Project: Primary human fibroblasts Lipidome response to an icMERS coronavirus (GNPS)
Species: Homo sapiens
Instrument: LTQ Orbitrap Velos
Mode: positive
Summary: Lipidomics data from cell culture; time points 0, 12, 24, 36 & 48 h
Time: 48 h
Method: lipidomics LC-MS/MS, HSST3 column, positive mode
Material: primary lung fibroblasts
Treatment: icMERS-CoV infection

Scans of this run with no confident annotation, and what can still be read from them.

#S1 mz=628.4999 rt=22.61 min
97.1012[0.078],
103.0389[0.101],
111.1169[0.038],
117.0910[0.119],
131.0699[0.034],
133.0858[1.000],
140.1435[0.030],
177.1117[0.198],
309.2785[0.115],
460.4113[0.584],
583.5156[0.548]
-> C32H70NO10+; most likely C32H66O10 as [M+NH4]+. No structure assigned.
Annotated peaks: 97.1012 = C7H13+ | 103.0389 = C4H7O3+ | 117.0910 = C6H13O2+ | 133.0858 = C6H13O3+ | 177.1117 = C8H17O4+ | 309.2785 = C20H37O2+
Ranked candidates for C32H66O10 [M+NH4]+: CCCCCCCCCCCCCCOCCOCCOCCOCCOCCOCCOCCOCCOCCO: 30% | something else: 70%

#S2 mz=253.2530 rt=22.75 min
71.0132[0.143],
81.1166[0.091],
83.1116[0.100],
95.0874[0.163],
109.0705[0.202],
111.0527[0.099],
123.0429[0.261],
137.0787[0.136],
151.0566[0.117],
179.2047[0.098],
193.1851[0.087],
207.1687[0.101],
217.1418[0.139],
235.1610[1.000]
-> Best ion formula, uncertain: C17H33O+. This scan alone may not settle the call. Some main peaks are unassigned, so the spectrum may be mixed.

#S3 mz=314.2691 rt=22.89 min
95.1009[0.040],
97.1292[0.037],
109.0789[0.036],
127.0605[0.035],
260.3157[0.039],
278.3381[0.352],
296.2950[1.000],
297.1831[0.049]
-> Best ion formula, uncertain: C18H36NO3+. Some main peaks are unassigned, so the spectrum may be mixed.

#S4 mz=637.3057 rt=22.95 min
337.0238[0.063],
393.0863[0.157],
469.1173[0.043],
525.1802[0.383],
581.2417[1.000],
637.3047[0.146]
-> Best ion formula, uncertain: C33H51O8P2+. This ion alone may not settle the call.
Annotated peaks: 393.0863 = C15H23O8P2+ | 469.1173 = C21H27O8P2+ | 525.1802 = C25H35O8P2+ | 581.2417 = C29H43O8P2+ | 637.3047 = C33H51O8P2+ precursor

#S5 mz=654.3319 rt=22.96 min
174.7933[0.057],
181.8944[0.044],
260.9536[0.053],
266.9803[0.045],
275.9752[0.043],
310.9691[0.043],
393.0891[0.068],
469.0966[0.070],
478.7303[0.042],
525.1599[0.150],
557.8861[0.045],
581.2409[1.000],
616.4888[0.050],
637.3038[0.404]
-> C33H54NO8P2+; most likely C33H50O8P2 as [M+NH4]+. No structure assigned. This scan alone may not settle the call.
Annotated peaks: 266.9803 = C7H9O7P2+ | 581.2409 = C29H43O8P2+ | 637.3038 = C33H51O8P2+
Ranked candidates for C33H50O8P2 [M+NH4]+: CC(C)(C)c1ccc(OP2(=O)OCC3(CO2)COP(=O)(Oc2ccc(C(C)(C)C)cc2C(C)(C)C)OC3)c(C(C)(C)C)c1: 28% | something else: 72%

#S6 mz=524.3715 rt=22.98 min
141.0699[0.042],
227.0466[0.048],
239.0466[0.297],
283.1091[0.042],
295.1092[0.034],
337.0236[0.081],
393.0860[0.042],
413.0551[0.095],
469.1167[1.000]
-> Composition C26H55NO7P+; not identified further. Some main peaks are unassigned, so the spectrum may be mixed.

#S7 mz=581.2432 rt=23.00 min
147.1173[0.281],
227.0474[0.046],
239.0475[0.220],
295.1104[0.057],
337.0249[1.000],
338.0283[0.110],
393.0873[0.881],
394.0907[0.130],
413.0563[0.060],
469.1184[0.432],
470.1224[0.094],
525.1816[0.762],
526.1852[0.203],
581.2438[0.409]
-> Precursor loses C4H8 to 525.1816. By mass alone: 147.1173 C11H15+.

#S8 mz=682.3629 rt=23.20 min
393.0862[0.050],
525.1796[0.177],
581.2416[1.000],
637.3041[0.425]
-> Tentative formulas, best first: C31H56NO15+ (100% of fragment height). Precursor loses C2H7N to 637.3041.

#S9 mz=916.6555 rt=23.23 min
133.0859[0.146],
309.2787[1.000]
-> [M+NH4]+ of C46H90O16; probably CCCCCCCCC=CCCCCCCCC(=O)OCCOCCOCCOCCOCCOCCOCCOCCOCCOCCOCCOCCOCCOCCO or a near isomer.
Annotated peaks: 133.0859 = C6H13O3+ | 309.2787 = C20H37O2+
Ranked candidates for C46H90O16 [M+NH4]+: CCCCCCCCC=CCCCCCCCC(=O)OCCOCCOCCOCCOCCOCCOCCOCCOCCOCCOCCOCCOCCOCCO: 73% | something else: 27%

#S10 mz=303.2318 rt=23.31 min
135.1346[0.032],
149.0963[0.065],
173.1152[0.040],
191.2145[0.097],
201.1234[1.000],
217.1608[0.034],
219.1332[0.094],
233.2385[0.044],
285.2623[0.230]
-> Best ion formula, uncertain: C20H31O2+. Some main peaks are unassigned, so the spectrum may be mixed.

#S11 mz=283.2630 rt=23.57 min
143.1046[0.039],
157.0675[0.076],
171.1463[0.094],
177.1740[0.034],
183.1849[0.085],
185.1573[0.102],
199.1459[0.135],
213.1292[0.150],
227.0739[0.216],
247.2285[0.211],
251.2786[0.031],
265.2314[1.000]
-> Composition C18H35O2+; not identified further. This scan alone may not settle the call. Some main peaks are unassigned, so the spectrum may be mixed.

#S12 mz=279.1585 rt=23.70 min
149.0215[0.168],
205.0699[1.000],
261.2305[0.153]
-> Best ion formula, uncertain: C16H23O4+. Some main peaks are unassigned, so the spectrum may be mixed.

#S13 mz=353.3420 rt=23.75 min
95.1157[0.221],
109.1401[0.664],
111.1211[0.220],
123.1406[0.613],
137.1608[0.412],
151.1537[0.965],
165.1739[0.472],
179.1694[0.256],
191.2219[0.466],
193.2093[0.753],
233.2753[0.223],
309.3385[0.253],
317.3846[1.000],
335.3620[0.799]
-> Composition C23H45O2+; not identified further. This scan alone may not settle the call. Some main peaks are unassigned, so the spectrum may be mixed.

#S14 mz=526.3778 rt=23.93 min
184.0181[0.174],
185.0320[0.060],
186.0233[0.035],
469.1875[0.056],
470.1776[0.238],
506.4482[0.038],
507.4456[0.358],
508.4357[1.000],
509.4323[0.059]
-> Best ion formula, uncertain: C26H55NO7P+. What was isolated is the M+2 isotope of that ion.

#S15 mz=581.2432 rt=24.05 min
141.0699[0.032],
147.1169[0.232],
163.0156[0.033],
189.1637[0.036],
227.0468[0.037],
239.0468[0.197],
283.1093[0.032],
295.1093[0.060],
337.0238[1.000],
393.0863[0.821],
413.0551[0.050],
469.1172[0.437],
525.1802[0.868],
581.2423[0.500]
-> Precursor loses C4H8 to 525.1802. By mass alone: 147.1169 C11H15+.

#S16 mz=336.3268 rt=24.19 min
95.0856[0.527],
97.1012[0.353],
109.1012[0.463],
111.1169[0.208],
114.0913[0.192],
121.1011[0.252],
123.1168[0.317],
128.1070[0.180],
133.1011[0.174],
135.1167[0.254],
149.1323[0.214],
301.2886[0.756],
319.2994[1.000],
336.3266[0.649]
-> A weak lead: FA 22:2 amide, C22H41NO, [M+H]+.
Annotated peaks: 95.0856 = C7H11+ | 97.1012 = C7H13+ | 109.1012 = C8H13+ | 111.1169 = C8H15+ | 114.0913 = C6H12NO+ | 121.1011 = C9H13+ | 123.1168 = C9H15+ | 128.1070 = C7H14NO+ | 133.1011 = C10H13+ | 135.1167 = C10H15+ | 149.1323 = C11H17+ | 301.2886 = C22H37+ | 319.2994 = C22H39O+ | 336.3266 = C22H42NO+ precursor

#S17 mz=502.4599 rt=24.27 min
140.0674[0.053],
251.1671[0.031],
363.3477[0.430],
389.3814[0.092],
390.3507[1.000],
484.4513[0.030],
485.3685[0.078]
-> Tentative formulas, best first: C33H60NO2+ (65% of fragment height). If right, neutral C33H59NO2, [M+H]+.

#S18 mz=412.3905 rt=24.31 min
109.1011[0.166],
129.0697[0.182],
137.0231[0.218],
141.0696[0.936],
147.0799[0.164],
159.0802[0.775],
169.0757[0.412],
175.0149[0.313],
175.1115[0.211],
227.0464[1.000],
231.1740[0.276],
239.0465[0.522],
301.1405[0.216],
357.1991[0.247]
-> By mass alone: 141.0696 C11H9+, 129.0697 C10H9+, 109.1011 C8H13+.

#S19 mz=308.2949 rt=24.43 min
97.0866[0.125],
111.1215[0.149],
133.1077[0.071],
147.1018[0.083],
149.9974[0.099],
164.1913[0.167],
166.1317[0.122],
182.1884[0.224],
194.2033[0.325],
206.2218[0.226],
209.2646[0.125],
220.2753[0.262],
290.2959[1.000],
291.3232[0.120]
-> Best ion formula, uncertain: C20H38NO+. This scan alone may not settle the call.

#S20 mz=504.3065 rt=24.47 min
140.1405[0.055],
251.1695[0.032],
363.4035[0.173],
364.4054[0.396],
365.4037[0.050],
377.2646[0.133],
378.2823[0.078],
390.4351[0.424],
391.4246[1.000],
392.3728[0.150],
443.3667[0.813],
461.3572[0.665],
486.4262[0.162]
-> Best ion formula, uncertain: C23H48NNaO7P+. This scan alone may not settle the call. Some main peaks are unassigned, so the spectrum may be mixed.

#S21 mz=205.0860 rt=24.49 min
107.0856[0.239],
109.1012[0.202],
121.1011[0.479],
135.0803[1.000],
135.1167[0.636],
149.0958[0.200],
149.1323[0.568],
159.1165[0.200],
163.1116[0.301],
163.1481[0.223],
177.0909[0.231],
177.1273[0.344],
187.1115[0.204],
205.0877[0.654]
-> Composition C12H13O3+; not identified further.

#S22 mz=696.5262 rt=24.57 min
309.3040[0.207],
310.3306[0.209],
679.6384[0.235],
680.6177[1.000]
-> Composition C36H74NO11+; not identified further. This scan alone may not settle the call. Some main peaks are unassigned, so the spectrum may be mixed.

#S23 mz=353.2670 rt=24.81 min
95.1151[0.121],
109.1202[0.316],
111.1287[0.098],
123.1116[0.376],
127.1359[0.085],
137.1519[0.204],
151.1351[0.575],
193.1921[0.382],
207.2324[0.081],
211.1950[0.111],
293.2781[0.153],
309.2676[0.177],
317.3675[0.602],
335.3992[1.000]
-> Best ion formula, uncertain: C19H38NaO4+. This ion alone may not settle the call.

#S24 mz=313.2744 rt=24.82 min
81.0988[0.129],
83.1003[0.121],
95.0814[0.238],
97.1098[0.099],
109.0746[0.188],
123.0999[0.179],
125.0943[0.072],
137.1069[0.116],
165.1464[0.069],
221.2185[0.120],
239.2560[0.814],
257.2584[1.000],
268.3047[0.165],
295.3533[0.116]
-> Composition C19H37O3+; not identified further. This scan alone may not settle the call.

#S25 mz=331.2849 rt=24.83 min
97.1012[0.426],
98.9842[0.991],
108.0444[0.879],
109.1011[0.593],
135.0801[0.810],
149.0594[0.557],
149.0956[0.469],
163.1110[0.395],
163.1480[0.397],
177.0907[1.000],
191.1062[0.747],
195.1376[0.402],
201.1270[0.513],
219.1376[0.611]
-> C19H39O4+; most likely C19H38O4 as [M+H]+. No structure assigned.

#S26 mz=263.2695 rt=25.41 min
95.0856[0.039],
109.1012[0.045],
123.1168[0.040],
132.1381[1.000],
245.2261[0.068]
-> Best ion formula, uncertain: C14H35N2O2+.
Annotated peaks: 109.1012 = C8H13+ | 123.1168 = C9H15+ | 132.1381 = C7H18NO+

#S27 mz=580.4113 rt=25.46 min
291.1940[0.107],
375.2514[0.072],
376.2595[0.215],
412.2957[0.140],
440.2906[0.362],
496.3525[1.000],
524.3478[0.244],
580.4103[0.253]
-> Best ion formula, uncertain: C35H54N3O4+.
Annotated peaks: 376.2595 = C21H34N3O3+ | 412.2957 = C25H38N3O2+ | 440.2906 = C26H38N3O3+ | 496.3525 = C30H46N3O3+ | 524.3478 = C31H46N3O4+ | 580.4103 = C35H54N3O4+ precursor

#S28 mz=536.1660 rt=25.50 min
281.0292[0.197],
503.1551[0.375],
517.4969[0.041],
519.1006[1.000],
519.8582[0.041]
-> Likely siloxane background ion. This scan alone may not settle the call.

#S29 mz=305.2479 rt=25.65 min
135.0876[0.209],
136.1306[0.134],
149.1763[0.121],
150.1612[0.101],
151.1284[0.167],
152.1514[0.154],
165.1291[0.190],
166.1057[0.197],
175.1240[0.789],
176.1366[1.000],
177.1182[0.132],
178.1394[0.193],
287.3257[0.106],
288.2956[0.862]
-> Best ion formula, uncertain: C20H33O2+. This scan alone may not settle the call. Some main peaks are unassigned, so the spectrum may be mixed.
